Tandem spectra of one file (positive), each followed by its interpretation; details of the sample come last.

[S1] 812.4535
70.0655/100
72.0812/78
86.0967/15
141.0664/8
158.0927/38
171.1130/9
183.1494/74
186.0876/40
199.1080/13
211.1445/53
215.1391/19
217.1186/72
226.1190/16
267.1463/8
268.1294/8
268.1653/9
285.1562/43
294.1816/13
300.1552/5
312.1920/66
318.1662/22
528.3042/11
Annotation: Tentative composition C36H62N9O12+. Observed at 4.7 min.
Fragment ions: m/z 318.1662 C13H24N3O6+; m/z 300.1552 C13H22N3O5+; m/z 294.1816 C15H24N3O3+; m/z 268.1653 C13H22N3O3+; m/z 268.1294 C12H18N3O4+; m/z 267.1463 C12H19N4O3+; m/z 226.1190 C10H16N3O3+; m/z 217.1186 C9H17N2O4+; m/z 215.1391 C10H19N2O3+; m/z 211.1445 C11H19N2O2+; m/z 199.1080 C9H15N2O3+; m/z 186.0876 C7H12N3O3+; m/z 183.1494 C10H19N2O+; m/z 171.1130 C8H15N2O2+; m/z 158.0927 C6H12N3O2+; m/z 141.0664 C6H9N2O2+; m/z 86.0967 C5H12N+; m/z 72.0812 C4H10N+; m/z 70.0655 C4H8N+

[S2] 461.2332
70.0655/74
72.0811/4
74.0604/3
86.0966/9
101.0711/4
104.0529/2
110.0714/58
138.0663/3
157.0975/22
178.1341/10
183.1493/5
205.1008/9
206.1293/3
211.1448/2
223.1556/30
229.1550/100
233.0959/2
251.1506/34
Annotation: Ranked ion formulas (unconfirmed): C22H33N6O3S+ 0.19. By mass alone: 157.0975 C7H13N2O2+, 110.0714 C5H8N3+, 86.0966 C5H12N+, 70.0655 C4H8N+. Possible markers: 110.0714 (histidine immonium), 70.0655 (proline immonium). Observed at 4.7 min.

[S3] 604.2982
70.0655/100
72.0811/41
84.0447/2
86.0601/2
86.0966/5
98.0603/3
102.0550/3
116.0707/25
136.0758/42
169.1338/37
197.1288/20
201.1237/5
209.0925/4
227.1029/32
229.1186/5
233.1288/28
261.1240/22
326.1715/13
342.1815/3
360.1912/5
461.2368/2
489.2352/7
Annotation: [M+H]+ of C29H41N5O9; a weak lead is beta-casochemotide-1, CC(C)C(NC(=O)C1CCCN1C(=O)C(N)Cc1ccc(O)cc1)C(=O)NC(CCC(=O)O)C(=O)N1CCCC1C(=O)O or something close to it. Observed at 4.5 min.
Possible structures for C29H41N5O9 [M+H]+ (probability): beta-casochemotide-1, CC(C)C(NC(=O)C1CCCN1C(=O)C(N)Cc1ccc(O)cc1)C(=O)NC(CCC(=O)O)C(=O)N1CCCC1C(=O)O, p=49%; other, p=51%
Fragment ions: m/z 489.2352 C24H33N4O7+; m/z 360.1912 C19H26N3O4+; m/z 326.1715 C15H24N3O5+; m/z 261.1240 C14H17N2O3+; m/z 233.1288 C13H17N2O2+; m/z 229.1186 C10H17N2O4+; m/z 227.1029 C10H15N2O4+; m/z 201.1237 C9H17N2O3+; m/z 197.1288 C10H17N2O2+; m/z 169.1338 C9H17N2O+; m/z 136.0758 C8H10NO+; m/z 116.0707 C5H10NO2+; m/z 86.0966 C5H12N+; m/z 72.0811 C4H10N+; m/z 70.0655 C4H8N+

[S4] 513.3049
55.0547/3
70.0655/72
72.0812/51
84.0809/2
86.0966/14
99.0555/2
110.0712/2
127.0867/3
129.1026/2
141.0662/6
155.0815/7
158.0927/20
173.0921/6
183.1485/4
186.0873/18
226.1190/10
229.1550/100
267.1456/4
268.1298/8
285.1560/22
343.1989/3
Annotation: Tentative composition C23H41N6O7+. Observed at 4.7 min.
Fragment ions: m/z 285.1560 C12H21N4O4+; m/z 268.1298 C12H18N3O4+; m/z 229.1550 C11H21N2O3+; m/z 226.1190 C10H16N3O3+; m/z 186.0873 C7H12N3O3+; m/z 173.0921 C7H13N2O3+; m/z 158.0927 C6H12N3O2+; m/z 155.0815 C7H11N2O2+; m/z 141.0662 C6H9N2O2+; m/z 86.0966 C5H12N+; m/z 72.0812 C4H10N+; m/z 70.0655 C4H8N+

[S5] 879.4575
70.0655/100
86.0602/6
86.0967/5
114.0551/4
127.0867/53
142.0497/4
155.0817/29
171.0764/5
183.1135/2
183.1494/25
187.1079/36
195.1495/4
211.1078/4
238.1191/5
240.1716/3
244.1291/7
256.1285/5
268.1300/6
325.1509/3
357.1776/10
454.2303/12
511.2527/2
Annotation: Tentative composition C39H63N10O13+. Observed at 4.5 min.
Fragment ions: m/z 256.1285 C11H18N3O4+; m/z 244.1291 C10H18N3O4+; m/z 238.1191 C11H16N3O3+; m/z 187.1079 C8H15N2O3+; m/z 183.1494 C10H19N2O+; m/z 171.0764 C7H11N2O3+; m/z 155.0817 C7H11N2O2+; m/z 127.0867 C6H11N2O+; m/z 86.0967 C5H12N+; m/z 86.0602 C4H8NO+; m/z 70.0655 C4H8N+

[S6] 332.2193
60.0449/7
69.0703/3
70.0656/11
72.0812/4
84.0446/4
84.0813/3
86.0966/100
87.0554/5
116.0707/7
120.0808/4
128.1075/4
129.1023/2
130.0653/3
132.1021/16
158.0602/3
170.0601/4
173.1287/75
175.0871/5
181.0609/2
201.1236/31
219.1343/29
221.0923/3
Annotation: [M+H]+ of C15H29N3O5; a weak lead is Leu-Ser-Ile, CCC(C)C(NC(=O)C(CO)NC(=O)C(N)CC(C)C)C(=O)O or something close to it. Observed at 4.7 min.
Possible structures for C15H29N3O5 [M+H]+ (probability): Ile-Ser-Ile, CCC(C)C(N)C(=O)NC(CO)C(=O)NC(C(=O)O)C(C)CC, p=11%; Leu-Ser-Leu, CC(C)CC(N)C(=O)NC(CO)C(=O)NC(CC(C)C)C(=O)O, p=6%; Ile-Ser-Leu, CCC(C)C(N)C(=O)NC(CO)C(=O)NC(CC(C)C)C(=O)O, p=4%; Leu-Ser-Ile, CCC(C)C(NC(=O)C(CO)NC(=O)C(N)CC(C)C)C(=O)O, p=4%; other, p=75%
Fragment ions: m/z 219.1343 C9H19N2O4+; m/z 201.1236 C9H17N2O3+; m/z 175.0871 C10H11N2O+; m/z 173.1287 C8H17N2O2+; m/z 132.1021 C6H14NO2+; m/z 128.1075 C7H14NO+; m/z 116.0707 C5H10NO2+; m/z 87.0554 C3H7N2O+; m/z 86.0966 C5H12N+; m/z 84.0446 C4H6NO+; m/z 70.0656 C4H8N+; m/z 60.0449 C2H6NO+

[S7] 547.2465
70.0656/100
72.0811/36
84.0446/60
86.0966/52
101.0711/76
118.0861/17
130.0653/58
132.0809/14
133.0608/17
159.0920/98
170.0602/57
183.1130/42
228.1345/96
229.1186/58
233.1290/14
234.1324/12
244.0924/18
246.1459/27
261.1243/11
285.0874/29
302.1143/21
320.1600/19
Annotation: Tentative composition C23H36N6NaO8+. This ion alone may not settle the call. Observed at 4.6 min.
Fragment ions: m/z 320.1600 C16H22N3O4+; m/z 302.1143 C15H16N3O4+; m/z 244.0924 C9H14N3O5+; m/z 234.1324 C9H17N5NaO+; m/z 233.1290 C13H17N2O2+; m/z 229.1186 C10H17N2O4+; m/z 228.1345 C10H18N3O3+; m/z 183.1130 C9H15N2O2+; m/z 170.0602 C11H8NO+; m/z 159.0920 C10H11N2+; m/z 133.0608 C4H9N2O3+; m/z 132.0809 C9H10N+; m/z 130.0653 C9H8N+; m/z 118.0861 C5H12NO2+; m/z 101.0711 C4H9N2O+; m/z 86.0966 C5H12N+; m/z 84.0446 C4H6NO+; m/z 72.0811 C4H10N+; m/z 70.0656 C4H8N+

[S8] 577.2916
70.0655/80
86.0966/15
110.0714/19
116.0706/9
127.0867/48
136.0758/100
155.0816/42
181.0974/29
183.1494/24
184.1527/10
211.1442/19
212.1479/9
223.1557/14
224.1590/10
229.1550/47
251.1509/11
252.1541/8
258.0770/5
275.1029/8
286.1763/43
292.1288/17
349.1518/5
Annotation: By mass alone: 155.0816 C7H11N2O2+, 136.0758 C8H10NO+, 127.0867 C6H11N2O+, 116.0706 C5H10NO2+, 110.0714 C5H8N3+, 86.0966 C5H12N+, 70.0655 C4H8N+. Possible markers: 136.0758 (tyrosine immonium), 110.0714 (histidine immonium), 70.0655 (proline immonium). Observed at 4.6 min.

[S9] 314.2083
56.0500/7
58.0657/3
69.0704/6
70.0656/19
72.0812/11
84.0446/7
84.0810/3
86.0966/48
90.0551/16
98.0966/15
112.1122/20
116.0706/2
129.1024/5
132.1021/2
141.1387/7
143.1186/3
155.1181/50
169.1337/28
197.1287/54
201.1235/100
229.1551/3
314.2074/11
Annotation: C15H28N3O4+; most likely C15H27N3O4 as [M+H]+. No structure assigned. Observed at 4.6 min.
Fragment ions: m/z 314.2074 C15H28N3O4+ (precursor); m/z 201.1235 C9H17N2O3+; m/z 197.1287 C10H17N2O2+; m/z 169.1337 C9H17N2O+; m/z 155.1181 C8H15N2O+; m/z 141.1387 C8H17N2+; m/z 129.1024 C6H13N2O+; m/z 112.1122 C7H14N+; m/z 98.0966 C6H12N+; m/z 90.0551 C3H8NO2+; m/z 86.0966 C5H12N+; m/z 84.0446 C4H6NO+; m/z 72.0812 C4H10N+; m/z 70.0656 C4H8N+; m/z 69.0704 C5H9+; m/z 56.0500 C3H6N+

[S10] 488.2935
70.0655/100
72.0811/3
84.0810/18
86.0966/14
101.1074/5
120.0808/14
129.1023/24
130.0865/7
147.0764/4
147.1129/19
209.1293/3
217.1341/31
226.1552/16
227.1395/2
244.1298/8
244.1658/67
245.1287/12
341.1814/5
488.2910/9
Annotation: By mass alone: 147.1129 C6H15N2O2+, 130.0865 C6H12NO2+, 129.1023 C6H13N2O+, 120.0808 C8H10N+, 86.0966 C5H12N+, 84.0810 C5H10N+, 70.0655 C4H8N+. Possible markers: 84.0810 (lysine or pipecolate immonium), 70.0655 (proline immonium). Observed at 4.7 min.

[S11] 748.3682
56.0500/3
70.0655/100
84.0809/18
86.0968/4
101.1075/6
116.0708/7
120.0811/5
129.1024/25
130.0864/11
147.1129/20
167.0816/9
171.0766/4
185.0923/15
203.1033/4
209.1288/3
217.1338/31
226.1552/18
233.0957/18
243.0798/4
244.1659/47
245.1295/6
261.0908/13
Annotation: Likely CSCCC(NC(=O)C(N)CCC(=O)O)C(=O)N1CCCC1C(=O)NC(Cc1ccccc1)C(=O)N1CCCC1C(=O)NC(CCCCN)C(=O)O or a close isomer (C35H53N7O9S, [M+H]+). Observed at 4.6 min.
Possible structures for C35H53N7O9S [M+H]+ (probability): CSCCC(NC(=O)C(N)CCC(=O)O)C(=O)N1CCCC1C(=O)NC(Cc1ccccc1)C(=O)N1CCCC1C(=O)NC(CCCCN)C(=O)O, p=78%; other, p=22%
Fragment ions: m/z 245.1295 C14H17N2O2+; m/z 244.1659 C11H22N3O3+; m/z 226.1552 C11H20N3O2+; m/z 217.1338 C13H17N2O+; m/z 185.0923 C8H13N2O3+; m/z 171.0766 C7H11N2O3+; m/z 167.0816 C8H11N2O2+; m/z 147.1129 C6H15N2O2+; m/z 130.0864 C6H12NO2+; m/z 129.1024 C6H13N2O+; m/z 120.0811 C8H10N+; m/z 116.0708 C5H10NO2+; m/z 101.1075 C5H13N2+; m/z 86.0968 C5H12N+; m/z 84.0809 C5H10N+; m/z 70.0655 C4H8N+

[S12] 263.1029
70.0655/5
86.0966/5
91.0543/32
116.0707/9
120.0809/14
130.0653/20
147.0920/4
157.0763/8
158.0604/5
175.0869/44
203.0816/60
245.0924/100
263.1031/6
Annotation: [M+H]+ of C13H14N2O4; a weak lead is O=C(O)CC1NC(=O)C(Cc2ccccc2)NC1=O or something close to it. Observed at 4.6 min.
Possible structures for C13H14N2O4 [M+H]+ (probability): O=C(O)CC1NC(=O)C(Cc2ccccc2)NC1=O, p=66%; 6-amino-3-benzyl-1,4-oxazocane-2,5,8-trione, NC1CC(=O)OC(=O)C(Cc2ccccc2)NC1=O, p=6%; other, p=28%
Fragment ions: m/z 263.1031 C13H15N2O4+ (precursor); m/z 245.0924 C13H13N2O3+; m/z 203.0816 C11H11N2O2+; m/z 175.0869 C10H11N2O+; m/z 158.0604 C10H8NO+; m/z 157.0763 C10H9N2+; m/z 130.0653 C9H8N+; m/z 120.0809 C8H10N+; m/z 116.0707 C5H10NO2+; m/z 91.0543 C7H7+; m/z 70.0655 C4H8N+

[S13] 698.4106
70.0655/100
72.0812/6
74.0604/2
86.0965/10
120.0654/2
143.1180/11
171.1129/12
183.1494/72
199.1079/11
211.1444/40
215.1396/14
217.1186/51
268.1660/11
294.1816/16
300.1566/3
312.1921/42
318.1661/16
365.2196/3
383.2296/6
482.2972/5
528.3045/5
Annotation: C32H56N7O10+; most likely C32H55N7O10 as [M+H]+. No structure assigned. Observed at 4.5 min.
Fragment ions: m/z 528.3045 C24H42N5O8+; m/z 383.2296 C18H31N4O5+; m/z 318.1661 C13H24N3O6+; m/z 294.1816 C15H24N3O3+; m/z 268.1660 C13H22N3O3+; m/z 217.1186 C9H17N2O4+; m/z 215.1396 C10H19N2O3+; m/z 211.1444 C11H19N2O2+; m/z 199.1079 C9H15N2O3+; m/z 183.1494 C10H19N2O+; m/z 171.1129 C8H15N2O2+; m/z 143.1180 C7H15N2O+; m/z 86.0965 C5H12N+; m/z 72.0812 C4H10N+; m/z 70.0655 C4H8N+

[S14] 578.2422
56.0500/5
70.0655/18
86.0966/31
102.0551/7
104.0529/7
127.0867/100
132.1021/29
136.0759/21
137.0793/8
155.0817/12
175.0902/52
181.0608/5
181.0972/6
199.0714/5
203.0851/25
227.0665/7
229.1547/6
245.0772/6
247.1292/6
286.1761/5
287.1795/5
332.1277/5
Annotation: By mass alone: 155.0817 C7H11N2O2+, 136.0759 C8H10NO+, 132.1021 C6H14NO2+, 127.0867 C6H11N2O+, 102.0551 C4H8NO2+, 86.0966 C5H12N+, 70.0655 C4H8N+. Possible markers: 136.0759 (tyrosine immonium), 86.0966 (leucine or isoleucine immonium), 70.0655 (proline immonium). Observed at 4.5 min.

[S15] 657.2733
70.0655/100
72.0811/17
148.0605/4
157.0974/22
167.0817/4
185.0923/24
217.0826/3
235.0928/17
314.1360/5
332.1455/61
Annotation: Tentative composition C27H41N6O13+. Observed at 4.6 min.
Fragment ions: m/z 332.1455 C13H22N3O7+; m/z 235.0928 C8H15N2O6+; m/z 185.0923 C8H13N2O3+; m/z 167.0817 C8H11N2O2+; m/z 157.0974 C7H13N2O2+; m/z 72.0811 C4H10N+; m/z 70.0655 C4H8N+

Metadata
Source given for the study: 818|Bacteroides thetaiotaomicron
MS platform: Q Exactive
Method: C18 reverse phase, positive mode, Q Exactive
Treatment: Ketchup extract
Time: 72 h
Extract: C18 SPE, methanol-water (1:1)
Medium: PSB
Study: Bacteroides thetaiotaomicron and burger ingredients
